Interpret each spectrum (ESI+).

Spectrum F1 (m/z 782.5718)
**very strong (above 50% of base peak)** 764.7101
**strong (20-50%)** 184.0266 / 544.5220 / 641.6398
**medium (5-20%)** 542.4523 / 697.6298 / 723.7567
Best ion formula, uncertain: C44H81NO8P+. A better scan would help confirm this. Some main peaks are unassigned, so the spectrum may be mixed. RT 44.9 min.

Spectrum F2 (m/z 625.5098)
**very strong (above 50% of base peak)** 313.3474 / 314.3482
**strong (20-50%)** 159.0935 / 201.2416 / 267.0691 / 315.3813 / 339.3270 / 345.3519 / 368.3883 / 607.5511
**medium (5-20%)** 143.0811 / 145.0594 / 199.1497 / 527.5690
Small ions: 143.0811 C6H11N2O2+. RT 41.5 min.

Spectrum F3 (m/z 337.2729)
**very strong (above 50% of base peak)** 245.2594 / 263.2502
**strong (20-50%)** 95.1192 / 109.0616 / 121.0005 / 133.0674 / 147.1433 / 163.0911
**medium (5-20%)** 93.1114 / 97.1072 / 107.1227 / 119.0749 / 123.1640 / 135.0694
Best ion formula, uncertain: C21H37O3+. A better scan would help confirm this. Some main peaks are unassigned, so the spectrum may be mixed. RT 41.8 min.

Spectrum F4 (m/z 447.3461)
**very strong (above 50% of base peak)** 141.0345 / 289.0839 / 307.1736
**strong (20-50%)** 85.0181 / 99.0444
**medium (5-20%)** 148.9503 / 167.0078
Best ion formula, uncertain: C28H47O4+. A better scan would help confirm this. Some main peaks are unassigned, so the spectrum may be mixed. RT 44.4 min.

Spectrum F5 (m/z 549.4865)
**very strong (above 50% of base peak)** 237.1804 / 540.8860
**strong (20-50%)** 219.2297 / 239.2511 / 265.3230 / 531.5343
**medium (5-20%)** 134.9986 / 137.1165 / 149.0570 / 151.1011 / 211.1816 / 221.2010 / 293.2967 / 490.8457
The ion is C35H65O4+. A better scan would help confirm this. Some main peaks are unassigned, so the spectrum may be mixed. RT 41.1 min.

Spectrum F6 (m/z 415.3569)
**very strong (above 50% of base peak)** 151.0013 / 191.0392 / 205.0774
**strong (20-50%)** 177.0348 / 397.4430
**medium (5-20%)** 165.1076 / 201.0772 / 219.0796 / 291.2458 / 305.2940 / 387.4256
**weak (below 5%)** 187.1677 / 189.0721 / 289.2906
The ion is C28H47O2+. A better scan would help confirm this. Some main peaks are unassigned, so the spectrum may be mixed. RT 41.3 min.

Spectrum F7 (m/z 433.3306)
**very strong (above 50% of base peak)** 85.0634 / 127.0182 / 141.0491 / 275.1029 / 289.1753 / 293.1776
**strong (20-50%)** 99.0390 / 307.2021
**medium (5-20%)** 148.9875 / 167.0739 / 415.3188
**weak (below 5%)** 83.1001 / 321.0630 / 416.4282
Best ion formula, uncertain: C27H45O4+. Some main peaks are unassigned, so the spectrum may be mixed. RT 41.1 min.

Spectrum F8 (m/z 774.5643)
**very strong (above 50% of base peak)** 184.0393 [C11H6NO2+] / 756.6738
**strong (20-50%)** 633.5834 [C41H77O4+]
**medium (5-20%)** 740.6393
**weak (below 5%)** 185.0623 / 414.4068 / 496.3699 / 518.3583 / 563.5526 / 591.6141 / 615.7108 / 715.7172 / 738.6907
A weak lead: PS 36:0, C42H82NO10P, [M+H-H2O]+. RT 41.0 min.

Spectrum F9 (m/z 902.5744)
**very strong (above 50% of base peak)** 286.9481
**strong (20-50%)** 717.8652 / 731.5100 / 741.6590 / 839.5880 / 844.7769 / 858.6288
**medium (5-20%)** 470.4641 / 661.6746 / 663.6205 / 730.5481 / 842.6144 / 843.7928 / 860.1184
Best ion formula, uncertain: C47H85NO13P+. RT 43.5 min.

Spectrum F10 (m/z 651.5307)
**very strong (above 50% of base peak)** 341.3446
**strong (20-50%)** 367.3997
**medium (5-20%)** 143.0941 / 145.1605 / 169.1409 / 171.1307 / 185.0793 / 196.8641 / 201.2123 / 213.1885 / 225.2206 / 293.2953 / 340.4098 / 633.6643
The ion is C43H71O4+. A better scan would help confirm this. RT 43.0 min.

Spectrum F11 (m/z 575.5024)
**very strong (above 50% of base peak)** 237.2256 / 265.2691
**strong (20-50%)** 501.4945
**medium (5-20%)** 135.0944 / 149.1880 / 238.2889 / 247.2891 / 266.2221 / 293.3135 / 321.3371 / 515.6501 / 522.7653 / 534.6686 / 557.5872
The ion is C37H67O4+. A better scan would help confirm this. Some main peaks are unassigned, so the spectrum may be mixed. RT 42.2 min.

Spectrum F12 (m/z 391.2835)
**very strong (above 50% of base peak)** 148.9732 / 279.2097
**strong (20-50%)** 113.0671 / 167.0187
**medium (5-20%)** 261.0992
Ion C24H39O4+, likely [M+H]+ of C24H38O4; structure open. Some main peaks are unassigned, so the spectrum may be mixed. RT 43.2 min.

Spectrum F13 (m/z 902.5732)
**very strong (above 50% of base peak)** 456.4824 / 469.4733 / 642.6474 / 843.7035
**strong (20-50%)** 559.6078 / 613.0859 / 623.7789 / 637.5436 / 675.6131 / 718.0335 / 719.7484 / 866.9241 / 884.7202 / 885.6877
Best ion formula, uncertain: C47H85NO13P+. Another ion of the same compound would help confirm this. Some main peaks are unassigned, so the spectrum may be mixed. RT 44.6 min.

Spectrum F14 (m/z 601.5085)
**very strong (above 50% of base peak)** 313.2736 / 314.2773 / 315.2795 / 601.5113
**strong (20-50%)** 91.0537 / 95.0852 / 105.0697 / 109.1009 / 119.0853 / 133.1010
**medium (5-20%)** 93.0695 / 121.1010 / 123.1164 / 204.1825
Small ions: 133.1010 C10H13+, 123.1164 C9H15+, 121.1010 C9H13+, 119.0853 C9H11+, 109.1009 C8H13+, 105.0697 C8H9+, 95.0852 C7H11+, 93.0695 C7H9+, 91.0537 C7H7+. RT 42.7 min.

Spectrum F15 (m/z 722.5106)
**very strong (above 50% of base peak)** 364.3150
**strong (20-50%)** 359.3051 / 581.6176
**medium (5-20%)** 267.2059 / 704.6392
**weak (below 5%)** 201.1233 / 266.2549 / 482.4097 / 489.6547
The ion is C41H73NO7P+. A better scan would help confirm this. RT 41.9 min.

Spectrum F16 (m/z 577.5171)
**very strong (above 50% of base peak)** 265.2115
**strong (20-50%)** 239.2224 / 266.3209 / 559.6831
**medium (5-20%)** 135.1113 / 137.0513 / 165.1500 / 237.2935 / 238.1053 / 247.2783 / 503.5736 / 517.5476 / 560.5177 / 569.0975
The ion is C37H69O4+. A better scan would help confirm this. Some main peaks are unassigned, so the spectrum may be mixed. RT 42.2 min.

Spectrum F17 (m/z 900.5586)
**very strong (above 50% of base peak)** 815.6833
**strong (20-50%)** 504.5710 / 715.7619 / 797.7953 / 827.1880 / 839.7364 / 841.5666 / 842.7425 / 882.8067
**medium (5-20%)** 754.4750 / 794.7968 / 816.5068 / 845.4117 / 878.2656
Best ion formula, uncertain: C47H83NO13P+. Another ion of the same compound would help confirm this. Some main peaks are unassigned, so the spectrum may be mixed. RT 41.3 min.

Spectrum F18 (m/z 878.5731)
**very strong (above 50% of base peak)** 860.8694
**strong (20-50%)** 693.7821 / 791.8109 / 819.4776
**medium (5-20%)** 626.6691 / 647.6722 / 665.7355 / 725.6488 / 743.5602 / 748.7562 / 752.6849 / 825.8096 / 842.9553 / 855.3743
Best ion formula, uncertain: C45H85NO13P+. Another ion of the same compound would help confirm this. Some main peaks are unassigned, so the spectrum may be mixed. RT 44.0 min.

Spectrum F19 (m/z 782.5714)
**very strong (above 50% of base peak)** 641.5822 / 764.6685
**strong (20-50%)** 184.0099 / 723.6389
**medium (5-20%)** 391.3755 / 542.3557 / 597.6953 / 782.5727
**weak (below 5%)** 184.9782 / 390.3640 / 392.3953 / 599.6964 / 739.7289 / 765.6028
Best ion formula, uncertain: C44H81NO8P+. A better scan would help confirm this. RT 41.5 min.

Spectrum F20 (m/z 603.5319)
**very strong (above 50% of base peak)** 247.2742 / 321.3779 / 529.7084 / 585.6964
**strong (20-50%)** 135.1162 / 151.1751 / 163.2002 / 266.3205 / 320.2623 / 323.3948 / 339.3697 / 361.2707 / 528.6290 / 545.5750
Best ion formula, uncertain: C39H71O4+. Some main peaks are unassigned, so the spectrum may be mixed. RT 43.9 min.

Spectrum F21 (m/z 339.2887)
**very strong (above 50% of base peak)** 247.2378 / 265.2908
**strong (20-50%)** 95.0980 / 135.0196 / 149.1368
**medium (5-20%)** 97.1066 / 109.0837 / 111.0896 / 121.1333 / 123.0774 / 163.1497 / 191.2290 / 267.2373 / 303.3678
Best ion formula, uncertain: C21H39O3+. Some main peaks are unassigned, so the spectrum may be mixed. RT 41.6 min.

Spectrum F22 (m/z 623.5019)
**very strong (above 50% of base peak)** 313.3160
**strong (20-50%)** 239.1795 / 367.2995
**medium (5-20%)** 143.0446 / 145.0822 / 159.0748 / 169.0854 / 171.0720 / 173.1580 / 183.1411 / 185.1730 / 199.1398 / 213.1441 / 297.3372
The ion is C41H67O4+. A better scan would help confirm this. Some main peaks are unassigned, so the spectrum may be mixed. RT 43.3 min.

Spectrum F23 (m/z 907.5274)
**very strong (above 50% of base peak)** 647.5717 [C43H76NaO2+]
**strong (20-50%)** 282.9608 [C8H5NaO8P+]
**medium (5-20%)** 625.5070
**weak (below 5%)** 648.1973 / 665.6091 / 889.5772
Ion C47H81NaO13P+, likely [M+Na]+ of C47H81O13P; structure open. Class: Glycerophospholipids. A better scan would help confirm this. RT 43.6 min.

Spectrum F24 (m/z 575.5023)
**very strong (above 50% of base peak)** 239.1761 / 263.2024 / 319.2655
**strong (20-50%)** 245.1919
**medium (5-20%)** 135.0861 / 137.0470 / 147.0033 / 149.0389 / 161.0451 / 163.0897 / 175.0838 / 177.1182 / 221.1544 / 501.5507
The ion is C37H67O4+. A better scan would help confirm this. RT 43.2 min.

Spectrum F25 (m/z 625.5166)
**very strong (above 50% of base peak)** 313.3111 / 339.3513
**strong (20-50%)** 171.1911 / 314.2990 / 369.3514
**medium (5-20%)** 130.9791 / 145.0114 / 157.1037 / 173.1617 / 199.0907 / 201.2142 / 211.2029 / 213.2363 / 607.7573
Best ion formula, uncertain: C41H69O4+. Some main peaks are unassigned, so the spectrum may be mixed. RT 43.4 min.

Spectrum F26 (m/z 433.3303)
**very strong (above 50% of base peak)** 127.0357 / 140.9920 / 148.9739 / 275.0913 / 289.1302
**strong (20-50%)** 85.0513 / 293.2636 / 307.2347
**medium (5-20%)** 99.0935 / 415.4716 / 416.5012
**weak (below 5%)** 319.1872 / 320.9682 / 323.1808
Best ion formula, uncertain: C27H45O4+. A better scan would help confirm this. Some main peaks are unassigned, so the spectrum may be mixed. RT 44.3 min.

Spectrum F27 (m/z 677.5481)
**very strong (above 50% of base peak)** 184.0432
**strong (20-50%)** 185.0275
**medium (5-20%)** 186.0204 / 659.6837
Reads as inorganic or metal-containing ion. A better scan would help confirm this. RT 44.5 min.

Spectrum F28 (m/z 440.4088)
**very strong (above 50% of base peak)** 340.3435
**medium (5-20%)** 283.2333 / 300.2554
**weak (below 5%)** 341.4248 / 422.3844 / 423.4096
The ion is C27H54NO3+. A better scan would help confirm this. Some main peaks are unassigned, so the spectrum may be mixed. RT 43.0 min.

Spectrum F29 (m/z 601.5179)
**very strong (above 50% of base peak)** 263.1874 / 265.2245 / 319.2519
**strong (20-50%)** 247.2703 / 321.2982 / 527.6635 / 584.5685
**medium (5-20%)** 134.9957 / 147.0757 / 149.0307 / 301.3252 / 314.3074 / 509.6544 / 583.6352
Best ion formula, uncertain: C39H69O4+. A better scan would help confirm this. Some main peaks are unassigned, so the spectrum may be mixed. RT 43.8 min.

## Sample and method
Sample origin: Papio anubis
MS platform: LTQ Orbitrap Velos (Thermo Scientific)
Material: fetal cardiac tissue
Data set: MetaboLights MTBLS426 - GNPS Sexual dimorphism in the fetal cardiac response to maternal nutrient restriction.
